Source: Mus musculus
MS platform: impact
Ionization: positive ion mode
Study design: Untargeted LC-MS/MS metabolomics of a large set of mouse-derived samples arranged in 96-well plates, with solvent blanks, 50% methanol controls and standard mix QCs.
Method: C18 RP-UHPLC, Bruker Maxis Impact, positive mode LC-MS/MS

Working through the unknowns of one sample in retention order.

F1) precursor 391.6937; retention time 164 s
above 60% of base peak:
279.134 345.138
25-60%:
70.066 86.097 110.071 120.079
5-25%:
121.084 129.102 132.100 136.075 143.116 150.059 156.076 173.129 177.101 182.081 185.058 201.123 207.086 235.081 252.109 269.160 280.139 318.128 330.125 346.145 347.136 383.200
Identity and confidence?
By mass alone: 136.075 C8H10NO+, 129.102 C6H13N2O+, 110.071 C5H8N3+, 86.097 C5H12N+.

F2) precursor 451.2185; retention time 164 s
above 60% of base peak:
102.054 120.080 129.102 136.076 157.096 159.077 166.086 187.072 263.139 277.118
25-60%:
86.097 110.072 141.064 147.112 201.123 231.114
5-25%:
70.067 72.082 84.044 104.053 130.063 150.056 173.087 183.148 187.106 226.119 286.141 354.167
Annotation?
Assigned ions: 277.118 C14H17N2O4+, 263.139 C14H19N2O3+, 159.077 C6H11N2O3+, 136.076 C8H10NO+, 129.102 C6H13N2O+, 102.054 C4H8NO2+. Likely formula C21H30N4O7 ([M+H]+, ion C21H31N4O7+).
Ranked candidates for C21H30N4O7 [M+H]+: CC(C)C(NC(=O)CN)C(=O)NC(CCC(=O)O)C(=O)NC(Cc1ccccc1)C(=O)O (in silico) 0.08 | CC(C)C(N)C(=O)NCC(=O)NC(CCC(=O)O)C(=O)NC(Cc1ccccc1)C(=O)O (in silico) 0.05 | other 0.87

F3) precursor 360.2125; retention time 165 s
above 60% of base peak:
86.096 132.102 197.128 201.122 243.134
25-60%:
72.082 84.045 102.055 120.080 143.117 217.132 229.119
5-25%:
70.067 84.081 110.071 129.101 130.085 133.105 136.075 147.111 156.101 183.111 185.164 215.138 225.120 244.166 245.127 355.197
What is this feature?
[M+H]+ of C16H29N3O6; a weak lead is Glu-Leu-Val, CC(C)CC(NC(=O)C(N)CCC(=O)O)C(=O)NC(C(=O)O)C(C)C or something close to it.
Ranked candidates for C16H29N3O6 [M+H]+: Val-Glu-Leu, CC(C)CC(NC(=O)C(CCC(=O)O)NC(=O)C(N)C(C)C)C(=O)O 0.11 | Glu-Leu-Val, CC(C)CC(NC(=O)C(N)CCC(=O)O)C(=O)NC(C(=O)O)C(C)C 0.06 | Val-Glu-Ile, CCC(C)C(NC(=O)C(CCC(=O)O)NC(=O)C(N)C(C)C)C(=O)O 0.06 | Glu-Val-Leu, CC(C)CC(NC(=O)C(NC(=O)C(N)CCC(=O)O)C(C)C)C(=O)O 0.04 | Glu-Ile-Val, CCC(C)C(NC(=O)C(N)CCC(=O)O)C(=O)NC(C(=O)O)C(C)C 0.03 | other 0.70

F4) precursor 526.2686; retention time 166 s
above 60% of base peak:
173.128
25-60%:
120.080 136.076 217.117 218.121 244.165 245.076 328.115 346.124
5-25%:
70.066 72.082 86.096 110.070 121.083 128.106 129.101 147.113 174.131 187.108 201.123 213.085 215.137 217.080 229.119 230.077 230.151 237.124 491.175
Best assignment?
By mass alone: 173.128 C8H17N2O2+, 147.113 C6H15N2O2+, 136.076 C8H10NO+, 86.096 C5H12N+.

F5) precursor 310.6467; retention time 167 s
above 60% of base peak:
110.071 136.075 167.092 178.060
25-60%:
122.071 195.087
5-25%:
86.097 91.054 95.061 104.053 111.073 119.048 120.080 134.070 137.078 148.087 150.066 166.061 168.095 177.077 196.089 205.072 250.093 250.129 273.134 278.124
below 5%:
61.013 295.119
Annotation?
By mass alone: 110.071 C5H8N3+, 95.061 C5H7N2+, 91.054 C7H7+.

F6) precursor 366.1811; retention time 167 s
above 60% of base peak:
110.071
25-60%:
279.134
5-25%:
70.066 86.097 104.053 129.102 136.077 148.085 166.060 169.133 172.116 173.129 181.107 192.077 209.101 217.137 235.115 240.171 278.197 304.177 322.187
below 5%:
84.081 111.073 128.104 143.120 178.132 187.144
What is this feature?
By mass alone: 169.133 C9H17N2O+, 166.060 C7H8N3O2+, 129.102 C6H13N2O+, 110.071 C5H8N3+.

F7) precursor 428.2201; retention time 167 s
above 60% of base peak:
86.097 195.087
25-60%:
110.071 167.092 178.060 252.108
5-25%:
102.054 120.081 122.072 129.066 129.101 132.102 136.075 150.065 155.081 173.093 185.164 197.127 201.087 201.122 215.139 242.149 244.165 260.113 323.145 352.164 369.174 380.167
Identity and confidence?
By mass alone: 167.092 C7H11N4O+, 155.081 C7H11N2O2+, 132.102 C6H14NO2+, 129.066 C5H9N2O2+, 110.071 C5H8N3+, 86.097 C5H12N+.

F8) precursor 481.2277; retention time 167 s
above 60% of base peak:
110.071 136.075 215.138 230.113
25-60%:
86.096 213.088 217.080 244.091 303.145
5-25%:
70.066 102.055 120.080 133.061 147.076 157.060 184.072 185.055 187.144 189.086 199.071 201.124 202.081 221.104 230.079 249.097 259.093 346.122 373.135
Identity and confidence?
By mass alone: 157.060 C6H9N2O3+, 147.076 C5H11N2O3+, 110.071 C5H8N3+, 102.055 C4H8NO2+, 86.096 C5H12N+.

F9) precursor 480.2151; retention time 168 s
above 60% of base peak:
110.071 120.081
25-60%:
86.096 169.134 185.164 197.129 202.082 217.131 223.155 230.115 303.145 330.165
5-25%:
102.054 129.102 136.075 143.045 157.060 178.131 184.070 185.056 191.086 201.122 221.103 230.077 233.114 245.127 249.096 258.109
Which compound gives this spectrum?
By mass alone: 169.134 C9H17N2O+, 157.060 C6H9N2O3+, 143.045 C5H7N2O3+, 129.102 C6H13N2O+, 110.071 C5H8N3+, 86.096 C5H12N+.

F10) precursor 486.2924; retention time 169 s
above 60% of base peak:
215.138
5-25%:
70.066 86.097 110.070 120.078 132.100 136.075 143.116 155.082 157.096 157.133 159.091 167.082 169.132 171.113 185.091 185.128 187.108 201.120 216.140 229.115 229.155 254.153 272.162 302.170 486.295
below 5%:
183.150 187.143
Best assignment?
Main product ions: 229.155 C11H21N2O3+, 215.138 C10H19N2O3+, 185.128 C9H17N2O2+, 185.091 C8H13N2O3+, 157.133 C8H17N2O+, 86.097 C5H12N+. Likely formula C22H39N5O7 ([M+H]+, ion C22H40N5O7+). Likely class: Polypeptides.

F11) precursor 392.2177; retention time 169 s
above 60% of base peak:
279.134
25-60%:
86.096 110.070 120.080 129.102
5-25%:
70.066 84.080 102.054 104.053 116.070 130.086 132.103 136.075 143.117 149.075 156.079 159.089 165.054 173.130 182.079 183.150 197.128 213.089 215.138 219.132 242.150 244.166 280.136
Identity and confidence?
Likely formula C20H29N3O5 ([M+H]+, ion C20H30N3O5+).
Ranked candidates for C20H29N3O5 [M+H]+: Ile-Pro-Tyr, CCC(C)C(N)C(=O)N1CCCC1C(=O)NC(Cc1ccc(O)cc1)C(=O)O 0.06 | Leu-Pro-Tyr, CC(C)CC(N)C(=O)N1CCCC1C(=O)NC(Cc1ccc(O)cc1)C(=O)O 0.06 | other 0.88

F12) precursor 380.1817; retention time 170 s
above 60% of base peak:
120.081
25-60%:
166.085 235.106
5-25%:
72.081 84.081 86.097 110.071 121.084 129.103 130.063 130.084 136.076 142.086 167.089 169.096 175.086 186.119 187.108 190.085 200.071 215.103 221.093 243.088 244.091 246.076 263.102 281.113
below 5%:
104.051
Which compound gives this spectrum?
Fragments: 281.113 C13H17N2O5+, 200.071 C12H10NO2+, 187.108 C8H15N2O3+, 175.086 C10H11N2O+, 169.096 C8H13N2O2+, 72.081 C4H10N+. Likely formula C18H25N3O6 ([M+H]+, ion C18H26N3O6+).
Ranked candidates for C18H25N3O6 [M+H]+: Val-Asp-Phe, CC(C)C(N)C(=O)NC(CC(=O)O)C(=O)NC(Cc1ccccc1)C(=O)O 0.30 | other 0.70

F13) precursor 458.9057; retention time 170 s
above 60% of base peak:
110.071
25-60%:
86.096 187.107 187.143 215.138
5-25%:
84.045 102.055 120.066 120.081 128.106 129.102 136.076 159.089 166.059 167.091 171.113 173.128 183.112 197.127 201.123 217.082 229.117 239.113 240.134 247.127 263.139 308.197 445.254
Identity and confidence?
By mass alone: 173.128 C8H17N2O2+, 171.113 C8H15N2O2+, 129.102 C6H13N2O+, 110.071 C5H8N3+, 86.096 C5H12N+, 84.045 C4H6NO+.

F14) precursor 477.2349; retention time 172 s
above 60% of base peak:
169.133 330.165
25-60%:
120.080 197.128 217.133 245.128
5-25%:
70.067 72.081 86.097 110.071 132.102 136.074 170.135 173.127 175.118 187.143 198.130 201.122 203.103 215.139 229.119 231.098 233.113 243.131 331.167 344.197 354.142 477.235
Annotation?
By mass alone: 169.133 C9H17N2O+, 86.097 C5H12N+, 72.081 C4H10N+.

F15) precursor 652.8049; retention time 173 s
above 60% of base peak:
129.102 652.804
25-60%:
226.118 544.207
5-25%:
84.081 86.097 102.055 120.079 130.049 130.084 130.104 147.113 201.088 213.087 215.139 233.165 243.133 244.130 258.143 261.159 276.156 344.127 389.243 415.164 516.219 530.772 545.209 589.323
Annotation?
By mass alone: 147.113 C6H15N2O2+, 130.049 C5H8NO3+, 129.102 C6H13N2O+, 102.055 C4H8NO2+, 86.097 C5H12N+, 84.081 C5H10N+.

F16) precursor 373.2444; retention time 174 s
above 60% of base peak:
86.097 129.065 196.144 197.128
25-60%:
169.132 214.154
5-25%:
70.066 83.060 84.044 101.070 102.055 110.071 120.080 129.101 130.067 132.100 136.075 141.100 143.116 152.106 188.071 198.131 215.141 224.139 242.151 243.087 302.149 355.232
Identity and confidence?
Losses from the precursor: H2O to 355.232. Assigned ions: 197.128 C10H17N2O2+, 196.144 C10H18N3O+, 129.065 C5H9N2O2+. [M+H]+ of C17H32N4O5; a weak lead is Gln-Leu-Ile, CCC(C)C(NC(=O)C(CC(C)C)NC(=O)C(N)CCC(N)=O)C(=O)O or something close to it.
Ranked candidates for C17H32N4O5 [M+H]+: Gln-Ile-Leu, CCC(C)C(NC(=O)C(N)CCC(N)=O)C(=O)NC(CC(C)C)C(=O)O 0.13 | Gln-Leu-Leu, CC(C)CC(NC(=O)C(CC(C)C)NC(=O)C(N)CCC(N)=O)C(=O)O 0.12 | Gln-Leu-Ile, CCC(C)C(NC(=O)C(CC(C)C)NC(=O)C(N)CCC(N)=O)C(=O)O 0.08 | Gln-Ile-Ile, CCC(C)C(NC(=O)C(NC(=O)C(N)CCC(N)=O)C(C)CC)C(=O)O 0.06 | other 0.61

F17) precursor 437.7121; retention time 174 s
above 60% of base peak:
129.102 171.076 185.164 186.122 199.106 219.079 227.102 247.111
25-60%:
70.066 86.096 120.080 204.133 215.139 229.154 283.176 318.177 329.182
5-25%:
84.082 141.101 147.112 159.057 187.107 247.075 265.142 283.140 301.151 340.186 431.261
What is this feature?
By mass alone: 171.076 C7H11N2O3+, 147.112 C6H15N2O2+, 129.102 C6H13N2O+, 86.096 C5H12N+.

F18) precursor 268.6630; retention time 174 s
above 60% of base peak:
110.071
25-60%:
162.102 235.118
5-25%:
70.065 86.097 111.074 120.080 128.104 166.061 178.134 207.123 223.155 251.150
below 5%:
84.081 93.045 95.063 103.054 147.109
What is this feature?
Unassigned.

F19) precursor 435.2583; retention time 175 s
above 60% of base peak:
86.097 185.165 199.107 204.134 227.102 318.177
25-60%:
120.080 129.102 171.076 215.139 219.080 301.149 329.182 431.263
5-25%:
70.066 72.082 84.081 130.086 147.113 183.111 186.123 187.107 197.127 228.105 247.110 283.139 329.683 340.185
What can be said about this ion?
By mass alone: 171.076 C7H11N2O3+, 147.113 C6H15N2O2+, 130.086 C6H12NO2+, 129.102 C6H13N2O+, 86.097 C5H12N+, 84.081 C5H10N+.
